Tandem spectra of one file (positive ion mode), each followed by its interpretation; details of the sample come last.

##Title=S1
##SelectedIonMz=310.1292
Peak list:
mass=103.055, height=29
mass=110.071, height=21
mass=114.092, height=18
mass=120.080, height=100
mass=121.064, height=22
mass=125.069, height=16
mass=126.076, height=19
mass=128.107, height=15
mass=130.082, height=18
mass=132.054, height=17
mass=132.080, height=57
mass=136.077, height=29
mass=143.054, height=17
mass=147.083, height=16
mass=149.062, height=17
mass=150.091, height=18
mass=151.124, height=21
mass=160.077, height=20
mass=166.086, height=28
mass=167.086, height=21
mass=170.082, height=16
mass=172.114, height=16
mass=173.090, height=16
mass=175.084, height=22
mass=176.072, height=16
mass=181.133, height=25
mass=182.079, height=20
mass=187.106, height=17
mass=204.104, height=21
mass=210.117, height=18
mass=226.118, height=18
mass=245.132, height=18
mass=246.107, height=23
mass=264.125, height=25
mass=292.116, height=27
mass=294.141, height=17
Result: Ion formula probably C15H20NO6+. tR 0.6 min.
Assigned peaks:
- 103.055 = C8H7+
- 114.092 = C6H12NO+
- 120.080 = C8H10N+
- 121.064 = C8H9O+
- 128.107 = C7H14NO+
- 132.080 = C9H10N+
- 136.077 = C8H10NO+
- 150.091 = C9H12NO+
- 166.086 = C9H12NO2+
- 167.086 = C13H11+
- 170.082 = C8H12NO3+
- 176.072 = C10H10NO2+
- 204.104 = C12H14NO2+
- 264.125 = C14H18NO4+ (CH2O2 lost)
- 292.116 = C15H18NO5+ (H2O lost)

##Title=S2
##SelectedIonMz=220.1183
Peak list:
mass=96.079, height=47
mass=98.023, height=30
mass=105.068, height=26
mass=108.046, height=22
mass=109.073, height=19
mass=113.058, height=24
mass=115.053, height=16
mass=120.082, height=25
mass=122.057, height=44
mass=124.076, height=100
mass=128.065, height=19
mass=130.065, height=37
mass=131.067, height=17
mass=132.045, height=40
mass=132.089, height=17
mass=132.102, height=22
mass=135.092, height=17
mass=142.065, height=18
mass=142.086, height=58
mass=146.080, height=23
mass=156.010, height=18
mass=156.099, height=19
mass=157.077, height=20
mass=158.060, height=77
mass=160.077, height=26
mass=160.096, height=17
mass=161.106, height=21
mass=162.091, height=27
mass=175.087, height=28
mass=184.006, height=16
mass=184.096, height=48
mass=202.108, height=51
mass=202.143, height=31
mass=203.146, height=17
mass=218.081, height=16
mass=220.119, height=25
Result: Ion formula probably C9H18NO5+. tR 0.6 min.
Candidates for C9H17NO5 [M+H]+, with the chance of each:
- pantothenic acid, CC(C)(CO)C(O)C(=O)NCCC(=O)O (0.28)
- CC(=O)OC1C(O)C(O)CN(C)C1CO (in silico) (0.04)
- other (0.68)
Assigned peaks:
- 96.079 = C6H10N+
- 98.023 = C4H4NO2+
- 105.068 = C8H9+
- 108.046 = C6H6NO+
- 113.058 = C6H9O2+
- 120.082 = C8H10N+
- 124.076 = C7H10NO+ (C2H8O4 lost)
- 130.065 = C9H8N+ (H10O5 lost)
- 132.045 = C8H6NO+ (CH12O4 lost)
- 132.102 = C6H14NO2+ (C3H4O3 lost)
- 142.086 = C7H12NO2+ (C2H6O3 lost)
- 146.080 = C6H12NO3+ (C3H6O2 lost)
- 160.096 = C7H14NO3+ (C2H4O2 lost)
- 184.096 = C9H14NO3+ (2 H2O lost)
- 202.108 = C9H16NO4+ (H2O lost)
- 220.119 = C9H18NO5+ precursor

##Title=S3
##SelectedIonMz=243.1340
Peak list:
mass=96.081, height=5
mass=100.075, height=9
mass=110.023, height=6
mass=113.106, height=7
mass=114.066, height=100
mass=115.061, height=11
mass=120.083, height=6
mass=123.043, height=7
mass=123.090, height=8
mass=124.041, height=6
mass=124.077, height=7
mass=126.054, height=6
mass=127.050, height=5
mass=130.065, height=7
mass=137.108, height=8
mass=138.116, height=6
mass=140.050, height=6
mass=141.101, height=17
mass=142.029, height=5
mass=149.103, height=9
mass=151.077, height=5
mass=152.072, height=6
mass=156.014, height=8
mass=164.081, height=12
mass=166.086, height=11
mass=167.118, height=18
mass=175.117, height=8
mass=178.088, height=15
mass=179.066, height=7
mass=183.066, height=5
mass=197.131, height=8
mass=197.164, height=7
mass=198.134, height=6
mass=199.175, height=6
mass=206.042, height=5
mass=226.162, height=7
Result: Ion formula probably C11H19N2O4+. This scan alone may not settle the call. tR 0.6 min.
Assigned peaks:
- 96.081 = C6H10N+
- 100.075 = C5H10NO+
- 110.023 = C5H4NO2+
- 113.106 = C6H13N2+
- 123.043 = C7H7O2+
- 123.090 = C7H11N2+
- 124.041 = C6H6NO2+
- 124.077 = C7H10NO+
- 126.054 = C6H8NO2+
- 127.050 = C5H7N2O2+
- 130.065 = C9H8N+
- 137.108 = C8H13N2+
- 140.050 = C10H6N+
- 141.101 = C7H13N2O+
- 152.072 = C8H10NO2+ (C3H9NO2 lost)
- 166.086 = C9H12NO2+ (C2H7NO2 lost)
- 167.118 = C9H15N2O+ (C2H4O3 lost)
- 183.066 = C9H11O4+ (C2H8N2 lost)

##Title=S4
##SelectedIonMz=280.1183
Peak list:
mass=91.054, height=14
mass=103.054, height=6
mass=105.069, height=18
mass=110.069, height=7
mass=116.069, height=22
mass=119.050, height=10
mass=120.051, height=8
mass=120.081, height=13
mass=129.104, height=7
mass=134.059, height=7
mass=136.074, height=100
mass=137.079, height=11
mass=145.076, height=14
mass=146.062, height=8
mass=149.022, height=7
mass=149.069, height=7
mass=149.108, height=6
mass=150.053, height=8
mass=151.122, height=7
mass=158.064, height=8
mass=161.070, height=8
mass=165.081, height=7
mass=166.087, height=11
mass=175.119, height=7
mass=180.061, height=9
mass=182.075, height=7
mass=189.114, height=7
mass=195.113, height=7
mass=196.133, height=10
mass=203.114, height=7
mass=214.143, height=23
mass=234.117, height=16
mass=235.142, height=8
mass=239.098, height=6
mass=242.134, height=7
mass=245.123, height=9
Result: Likely formula C14H17NO5 ([M+H]+, ion C14H18NO5+). tR 0.6 min.
Assigned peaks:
- 91.054 = C7H7+
- 103.054 = C8H7+
- 105.069 = C8H9+
- 116.069 = C5H10NO2+
- 119.050 = C8H7O+
- 120.081 = C8H10N+
- 134.059 = C8H8NO+
- 136.074 = C8H10NO+
- 149.022 = C8H5O3+
- 150.053 = C8H8NO2+
- 166.087 = C9H12NO2+
- 196.133 = C11H18NO2+ (C3O3 lost)

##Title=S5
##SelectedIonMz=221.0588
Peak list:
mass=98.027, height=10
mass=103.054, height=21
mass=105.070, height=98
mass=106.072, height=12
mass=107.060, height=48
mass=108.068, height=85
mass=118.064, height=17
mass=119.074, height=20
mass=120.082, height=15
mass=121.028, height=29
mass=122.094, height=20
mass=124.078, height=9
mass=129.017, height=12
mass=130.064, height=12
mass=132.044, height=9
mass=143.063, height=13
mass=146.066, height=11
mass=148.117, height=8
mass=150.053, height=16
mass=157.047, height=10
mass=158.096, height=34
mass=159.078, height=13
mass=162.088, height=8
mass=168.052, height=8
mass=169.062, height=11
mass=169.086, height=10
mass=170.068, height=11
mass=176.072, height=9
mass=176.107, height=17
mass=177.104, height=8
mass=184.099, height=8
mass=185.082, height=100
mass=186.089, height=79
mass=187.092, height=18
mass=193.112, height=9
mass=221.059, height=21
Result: Ion formula probably C10H10ClN4+. tR 0.7 min.
Assigned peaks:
- 103.054 = C8H7+
- 105.070 = C8H9+
- 107.060 = C6H7N2+
- 118.064 = C8H8N+
- 120.082 = C8H10N+
- 130.064 = C9H8N+ (CH2ClN3 lost)
- 185.082 = C10H9N4+ (HCl lost)
- 221.059 = C10H10ClN4+ precursor

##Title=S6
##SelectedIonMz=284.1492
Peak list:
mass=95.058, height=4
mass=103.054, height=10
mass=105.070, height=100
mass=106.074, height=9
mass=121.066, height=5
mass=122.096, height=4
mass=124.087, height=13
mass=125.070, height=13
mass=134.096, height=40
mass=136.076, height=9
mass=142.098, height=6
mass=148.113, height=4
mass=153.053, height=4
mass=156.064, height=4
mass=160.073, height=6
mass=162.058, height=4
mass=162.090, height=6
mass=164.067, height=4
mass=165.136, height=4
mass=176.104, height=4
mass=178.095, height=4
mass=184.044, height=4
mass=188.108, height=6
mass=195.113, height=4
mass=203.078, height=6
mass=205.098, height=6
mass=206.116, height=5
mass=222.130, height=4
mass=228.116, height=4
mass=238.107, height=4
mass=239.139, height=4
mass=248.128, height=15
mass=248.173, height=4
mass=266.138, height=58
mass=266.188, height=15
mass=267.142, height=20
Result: Likely formula C14H21NO5 ([M+H]+, ion C14H22NO5+). tR 0.7 min.
Candidates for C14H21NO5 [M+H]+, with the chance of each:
- 3,4,5,6-tetrahydroxy-2-(2-phenylethylamino)hexanal, O=CC(NCCc1ccccc1)C(O)C(O)C(O)CO (0.26)
- OCC1OC(O)C(NCCc2ccccc2)C(O)C1O (in silico) (0.03)
- other (0.71)
Assigned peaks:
- 103.054 = C8H7+
- 105.070 = C8H9+
- 121.066 = C8H9O+
- 122.096 = C8H12N+
- 134.096 = C9H12N+
- 136.076 = C8H10NO+
- 148.113 = C10H14N+
- 162.090 = C10H12NO+
- 188.108 = C12H14NO+ (C2H8O4 lost)
- 206.116 = C12H16NO2+ (C2H6O3 lost)
- 248.128 = C14H18NO3+ (2 H2O lost)
- 266.138 = C14H20NO4+ (H2O lost)

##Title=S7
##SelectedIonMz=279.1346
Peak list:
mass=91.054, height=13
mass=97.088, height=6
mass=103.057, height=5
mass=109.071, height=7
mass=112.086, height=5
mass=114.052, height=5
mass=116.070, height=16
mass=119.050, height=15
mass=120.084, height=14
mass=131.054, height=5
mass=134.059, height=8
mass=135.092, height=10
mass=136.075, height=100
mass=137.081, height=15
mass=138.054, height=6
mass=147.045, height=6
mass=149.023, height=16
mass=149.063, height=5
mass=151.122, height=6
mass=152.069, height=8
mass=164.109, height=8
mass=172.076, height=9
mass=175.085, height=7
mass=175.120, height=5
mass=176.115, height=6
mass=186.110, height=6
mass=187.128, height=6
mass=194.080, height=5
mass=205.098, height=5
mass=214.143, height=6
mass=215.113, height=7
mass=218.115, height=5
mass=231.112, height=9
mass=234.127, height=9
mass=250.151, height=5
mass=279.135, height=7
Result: Ion formula probably C14H19N2O4+. Likely class: Carboxylic acids and derivatives. tR 0.8 min.
Assigned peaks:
- 91.054 = C7H7+
- 116.070 = C5H10NO2+
- 119.050 = C8H7O+
- 134.059 = C8H8NO+
- 135.092 = C8H11N2+
- 136.075 = C8H10NO+
- 138.054 = C7H8NO2+
- 147.045 = C9H7O2+
- 149.023 = C8H5O3+
- 151.122 = C9H15N2+
- 152.069 = C8H10NO2+
- 172.076 = C11H10NO+
- 175.085 = C10H11N2O+
- 186.110 = C9H16NO3+ (C5H3NO lost)
- 194.080 = C10H12NO3+ (C4H7NO lost)
- 205.098 = C11H13N2O2+ (C3H6O2 lost)
- 218.115 = C13H16NO2+ (CH3NO2 lost)
- 231.112 = C13H15N2O2+ (CH4O2 lost)
- 279.135 = C14H19N2O4+ precursor

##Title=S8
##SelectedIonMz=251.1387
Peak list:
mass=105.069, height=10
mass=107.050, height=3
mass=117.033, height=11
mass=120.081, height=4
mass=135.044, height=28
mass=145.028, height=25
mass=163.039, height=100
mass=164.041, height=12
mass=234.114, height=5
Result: Likely Caffeoyl putrescin, NCCCCNC(=O)C=Cc1ccc(O)c(O)c1 (C13H18N2O3, [M+H]+). Likely class: Cinnamic acids and derivatives. tR 0.9 min.
Candidates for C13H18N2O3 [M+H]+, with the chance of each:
- Caffeoyl putrescin, NCCCCNC(=O)C=Cc1ccc(O)c(O)c1 (0.85)
- other (0.15)
Assigned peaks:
- 105.069 = C8H9+
- 117.033 = C8H5O+
- 120.081 = C8H10N+
- 135.044 = C8H7O2+ (piece *C=Cc1ccc(O)c(O)c1)
- 163.039 = C9H7O3+ caffeoyl acylium
- 234.114 = C13H16NO3+ (NH3 lost)

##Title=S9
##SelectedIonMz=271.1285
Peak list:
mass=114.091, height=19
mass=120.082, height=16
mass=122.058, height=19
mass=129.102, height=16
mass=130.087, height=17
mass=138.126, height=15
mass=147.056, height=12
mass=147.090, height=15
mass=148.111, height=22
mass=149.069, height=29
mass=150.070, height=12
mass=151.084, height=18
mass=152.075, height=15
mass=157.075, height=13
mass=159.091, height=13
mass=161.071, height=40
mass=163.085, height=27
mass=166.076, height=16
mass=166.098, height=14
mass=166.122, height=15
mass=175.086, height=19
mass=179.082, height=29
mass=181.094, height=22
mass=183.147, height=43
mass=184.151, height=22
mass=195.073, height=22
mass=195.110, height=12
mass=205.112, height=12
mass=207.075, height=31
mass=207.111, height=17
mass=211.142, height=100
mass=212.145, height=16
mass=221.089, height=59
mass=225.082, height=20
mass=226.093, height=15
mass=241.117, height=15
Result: Ion formula probably C12H19N2O5+. Another ion of the same compound would help confirm this. tR 0.9 min.
Assigned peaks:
- 114.091 = C6H12NO+
- 120.082 = C8H10N+
- 122.058 = C7H8NO+
- 129.102 = C6H13N2O+
- 130.087 = C6H12NO2+
- 138.126 = C9H16N+
- 147.056 = C8H7N2O+
- 147.090 = C9H11N2+
- 148.111 = C10H14N+
- 149.069 = C8H9N2O+
- 157.075 = C10H9N2+
- 159.091 = C10H11N2+
- 161.071 = C9H9N2O+
- 163.085 = C9H11N2O+
- 166.122 = C10H16NO+
- 175.086 = C10H11N2O+ (C2H8O4 lost)
- 179.082 = C9H11N2O2+ (C3H8O3 lost)
- 183.147 = C10H19N2O+ (C2O4 lost)
- 207.075 = C10H11N2O3+ (C2H8O2 lost)
- 207.111 = C11H15N2O2+ (CH2O2 + H2O lost)
- 221.089 = C11H13N2O3+ (CH6O2 lost)
- 241.117 = C11H17N2O4+ (CH2O lost)

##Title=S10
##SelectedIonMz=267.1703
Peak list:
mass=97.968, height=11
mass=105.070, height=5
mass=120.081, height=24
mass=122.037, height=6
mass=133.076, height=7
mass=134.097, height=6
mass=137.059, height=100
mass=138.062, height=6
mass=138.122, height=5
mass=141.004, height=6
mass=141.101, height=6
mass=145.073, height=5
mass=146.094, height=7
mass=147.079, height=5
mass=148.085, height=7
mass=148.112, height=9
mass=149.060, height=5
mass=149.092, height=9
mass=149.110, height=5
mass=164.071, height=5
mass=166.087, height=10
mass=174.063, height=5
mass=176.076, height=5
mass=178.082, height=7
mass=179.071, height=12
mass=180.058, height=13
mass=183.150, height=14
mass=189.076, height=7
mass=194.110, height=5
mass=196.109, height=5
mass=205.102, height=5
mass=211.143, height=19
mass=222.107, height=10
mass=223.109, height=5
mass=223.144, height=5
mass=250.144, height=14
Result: Likely formula C14H22N2O3 ([M+H]+, ion C14H23N2O3+). This scan alone may not settle the call. tR 0.9 min.
Assigned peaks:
- 105.070 = C8H9+
- 120.081 = C8H10N+
- 133.076 = C8H9N2+
- 134.097 = C9H12N+
- 137.059 = C8H9O2+
- 141.101 = C7H13N2O+
- 147.079 = C10H11O+
- 148.112 = C10H14N+
- 149.060 = C9H9O2+
- 149.092 = C5H13N2O3+
- 164.071 = C9H10NO2+
- 166.087 = C9H12NO2+
- 179.071 = C10H11O3+ (C4H12N2 lost)
- 183.150 = C10H19N2O+ (C4H4O2 lost)
- 211.143 = C11H19N2O2+ (C3H4O lost)
- 223.109 = C11H15N2O3+ (C3H8 lost)
- 223.144 = C12H19N2O2+ (C2H4O lost)
- 250.144 = C14H20NO3+ (NH3 lost)

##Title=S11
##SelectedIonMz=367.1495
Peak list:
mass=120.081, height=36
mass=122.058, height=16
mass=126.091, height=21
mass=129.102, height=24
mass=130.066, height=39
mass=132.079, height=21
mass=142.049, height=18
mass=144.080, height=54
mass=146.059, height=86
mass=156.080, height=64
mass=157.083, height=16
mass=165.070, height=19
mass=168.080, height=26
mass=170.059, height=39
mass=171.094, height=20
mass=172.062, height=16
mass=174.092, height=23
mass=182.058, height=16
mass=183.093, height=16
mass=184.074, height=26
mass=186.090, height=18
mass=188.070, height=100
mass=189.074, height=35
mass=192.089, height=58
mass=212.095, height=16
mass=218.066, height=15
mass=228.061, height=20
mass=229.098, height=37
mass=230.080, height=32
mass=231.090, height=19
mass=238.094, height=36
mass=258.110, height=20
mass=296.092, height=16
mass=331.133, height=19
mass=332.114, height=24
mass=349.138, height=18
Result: Tentatively 1-beta-D-Glucopyranosyl-L-tryptophan, NC(Cc1cn(C2OC(CO)C(O)C(O)C2O)c2ccccc12)C(=O)O (C17H22N2O7, [M+H]+). Likely class: Nucleoside and nucleotide analogues. tR 0.9 min.
Candidates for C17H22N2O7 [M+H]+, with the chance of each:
- 1-beta-D-Glucopyranosyl-L-tryptophan, NC(Cc1cn(C2OC(CO)C(O)C(O)C2O)c2ccccc12)C(=O)O (0.65)
- Tryptophan 2-C-mannoside, NC(Cc1c(C2OC(CO)C(O)C(O)C2O)[nH]c2ccccc12)C(=O)O (0.09)
- other (0.26)
Assigned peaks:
- 120.081 = C8H10N+
- 122.058 = C7H8NO+
- 126.091 = C7H12NO+
- 129.102 = C6H13N2O+
- 130.066 = C9H8N+
- 132.079 = C9H10N+
- 142.049 = C6H8NO3+
- 144.080 = C10H10N+
- 146.059 = C9H8NO+
- 156.080 = C11H10N+
- 165.070 = C13H9+
- 168.080 = C12H10N+
- 170.059 = C11H8NO+
- 172.062 = C7H10NO4+
- 174.092 = C11H12NO+
- 182.058 = C12H8NO+
- 183.093 = C12H11N2+
- 184.074 = C12H10NO+
- 186.090 = C12H12NO+
- 188.070 = C11H10NO2+
- 218.066 = C8H12NO6+
- 229.098 = C13H13N2O2+
- 230.080 = C13H12NO3+
- 231.090 = C16H11N2+
- 258.110 = C15H16NO3+
- 296.092 = C17H14NO4+ (H9NO3 lost)
- 332.114 = C17H18NO6+ (H2O + NH3 lost)
- 349.138 = C17H21N2O6+ (H2O lost)

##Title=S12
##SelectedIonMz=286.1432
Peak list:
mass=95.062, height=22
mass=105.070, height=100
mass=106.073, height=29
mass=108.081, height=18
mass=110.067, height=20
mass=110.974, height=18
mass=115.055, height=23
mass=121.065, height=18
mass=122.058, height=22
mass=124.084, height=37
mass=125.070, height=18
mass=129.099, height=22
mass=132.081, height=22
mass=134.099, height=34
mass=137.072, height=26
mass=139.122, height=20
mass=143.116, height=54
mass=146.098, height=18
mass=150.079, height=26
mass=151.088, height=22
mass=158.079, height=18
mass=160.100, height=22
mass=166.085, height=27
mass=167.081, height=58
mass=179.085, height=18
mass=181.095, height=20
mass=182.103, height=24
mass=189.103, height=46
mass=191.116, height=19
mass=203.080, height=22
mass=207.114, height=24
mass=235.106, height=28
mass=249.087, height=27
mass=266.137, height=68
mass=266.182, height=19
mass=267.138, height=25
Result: Mass differences fit HF to 266.137. Small ions: 95.062 C5H7N2+. No formula scored well. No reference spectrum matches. tR 0.9 min.

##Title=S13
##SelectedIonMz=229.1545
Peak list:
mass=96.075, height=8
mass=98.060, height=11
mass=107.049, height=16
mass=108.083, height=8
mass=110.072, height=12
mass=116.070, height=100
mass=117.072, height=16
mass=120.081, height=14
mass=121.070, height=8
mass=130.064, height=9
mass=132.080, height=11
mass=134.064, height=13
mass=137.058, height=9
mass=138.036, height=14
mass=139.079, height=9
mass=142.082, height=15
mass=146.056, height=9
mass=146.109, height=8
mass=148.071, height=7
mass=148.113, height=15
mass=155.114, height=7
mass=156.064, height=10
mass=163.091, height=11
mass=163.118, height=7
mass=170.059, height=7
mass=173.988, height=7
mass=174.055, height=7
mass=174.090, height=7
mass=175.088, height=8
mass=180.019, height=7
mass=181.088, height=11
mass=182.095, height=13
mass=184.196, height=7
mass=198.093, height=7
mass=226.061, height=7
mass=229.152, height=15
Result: Likely formula C11H20N2O3 ([M+H]+, ion C11H21N2O3+). This scan alone may not settle the call. tR 1.0 min.
Assigned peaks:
- 98.060 = C5H8NO+
- 107.049 = C7H7O+
- 116.070 = C5H10NO2+
- 120.081 = C8H10N+
- 130.064 = C9H8N+ (C2H13NO3 lost)
- 132.080 = C9H10N+ (C2H11NO3 lost)
- 137.058 = C8H9O2+ (C3H12N2O lost)
- 148.113 = C10H14N+ (CH7NO3 lost)
- 156.064 = C7H10NO3+ (C4H11N lost)
- 229.152 = C11H21N2O3+ precursor

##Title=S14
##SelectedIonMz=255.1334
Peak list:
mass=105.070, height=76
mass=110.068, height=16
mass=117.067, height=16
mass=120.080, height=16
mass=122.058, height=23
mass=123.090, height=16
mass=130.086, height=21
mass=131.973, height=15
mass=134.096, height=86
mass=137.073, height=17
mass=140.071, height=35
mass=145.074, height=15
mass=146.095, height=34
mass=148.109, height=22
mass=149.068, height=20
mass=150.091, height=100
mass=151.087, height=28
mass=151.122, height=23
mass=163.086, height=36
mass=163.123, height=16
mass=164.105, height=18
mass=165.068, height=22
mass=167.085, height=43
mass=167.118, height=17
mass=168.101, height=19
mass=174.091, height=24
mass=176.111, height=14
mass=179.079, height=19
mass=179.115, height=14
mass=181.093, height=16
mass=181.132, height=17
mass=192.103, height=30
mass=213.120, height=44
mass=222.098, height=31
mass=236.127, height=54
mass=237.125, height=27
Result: Ion formula probably C12H19N2O4+. tR 1.0 min.
Assigned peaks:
- 105.070 = C8H9+
- 117.067 = C4H9N2O2+
- 120.080 = C8H10N+
- 122.058 = C7H8NO+
- 123.090 = C7H11N2+
- 130.086 = C6H12NO2+
- 134.096 = C9H12N+
- 140.071 = C7H10NO2+
- 145.074 = C9H9N2+
- 146.095 = C10H12N+
- 150.091 = C9H12NO+
- 151.087 = C8H11N2O+
- 151.122 = C9H15N2+
- 163.086 = C9H11N2O+ (C3H8O3 lost)
- 163.123 = C10H15N2+ (C2H4O4 lost)
- 164.105 = C10H14NO+ (C2H5NO3 lost)
- 167.118 = C9H15N2O+ (C3H4O3 lost)
- 168.101 = C9H14NO2+ (C3H5NO2 lost)
- 174.091 = C11H12NO+ (CH7NO3 lost)
- 181.132 = C10H17N2O+ (C2H2O3 lost)
- 192.103 = C11H14NO2+ (CH5NO2 lost)
- 237.125 = C12H17N2O3+ (H2O lost)

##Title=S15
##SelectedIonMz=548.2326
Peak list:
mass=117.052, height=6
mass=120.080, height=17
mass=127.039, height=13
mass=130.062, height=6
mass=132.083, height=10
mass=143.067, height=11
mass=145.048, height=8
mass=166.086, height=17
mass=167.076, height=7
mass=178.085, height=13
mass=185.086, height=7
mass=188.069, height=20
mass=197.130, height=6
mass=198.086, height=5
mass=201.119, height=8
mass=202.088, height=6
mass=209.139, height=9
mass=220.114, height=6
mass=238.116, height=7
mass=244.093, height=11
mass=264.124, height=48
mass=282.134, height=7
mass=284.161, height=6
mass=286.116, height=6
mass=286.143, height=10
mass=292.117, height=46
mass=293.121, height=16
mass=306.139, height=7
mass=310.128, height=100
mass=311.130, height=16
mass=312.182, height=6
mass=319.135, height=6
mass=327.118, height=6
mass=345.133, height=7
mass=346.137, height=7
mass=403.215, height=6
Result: Ion formula probably C24H38NO13+. tR 1.0 min.
Assigned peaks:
- 120.080 = C8H10N+
- 127.039 = C6H7O3+
- 145.048 = C6H9O4+
- 166.086 = C9H12NO2+
- 178.085 = C10H12NO2+
- 188.069 = C11H10NO2+
- 202.088 = C12H12NO2+
- 209.139 = C9H21O5+
- 220.114 = C16H14N+
- 264.124 = C14H18NO4+
- 282.134 = C14H20NO5+
- 286.143 = C17H20NO3+
- 292.117 = C15H18NO5+
- 310.128 = C15H20NO6+
- 312.182 = C16H26NO5+
- 319.135 = C14H23O8+
- 346.137 = C11H24NO11+

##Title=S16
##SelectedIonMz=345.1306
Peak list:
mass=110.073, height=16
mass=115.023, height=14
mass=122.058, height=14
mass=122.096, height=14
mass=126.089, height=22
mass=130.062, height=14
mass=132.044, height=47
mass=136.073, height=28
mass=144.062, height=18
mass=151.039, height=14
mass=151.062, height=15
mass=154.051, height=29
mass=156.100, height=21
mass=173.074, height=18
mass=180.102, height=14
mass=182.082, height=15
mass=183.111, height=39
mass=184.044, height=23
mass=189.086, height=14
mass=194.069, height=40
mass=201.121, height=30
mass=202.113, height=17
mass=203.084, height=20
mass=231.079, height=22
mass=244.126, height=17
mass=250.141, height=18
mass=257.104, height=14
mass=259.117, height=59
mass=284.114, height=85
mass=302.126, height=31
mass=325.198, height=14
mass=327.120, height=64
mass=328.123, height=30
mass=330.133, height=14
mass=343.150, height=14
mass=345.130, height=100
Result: Mass differences fit H2O to 327.120, HNCO to 302.126. No formula scored well. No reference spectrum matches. tR 1.0 min.

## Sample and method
Organisms in the study include: Homo sapiens, Rattus norvegicus
Mass spectrometer: maXis
Preparation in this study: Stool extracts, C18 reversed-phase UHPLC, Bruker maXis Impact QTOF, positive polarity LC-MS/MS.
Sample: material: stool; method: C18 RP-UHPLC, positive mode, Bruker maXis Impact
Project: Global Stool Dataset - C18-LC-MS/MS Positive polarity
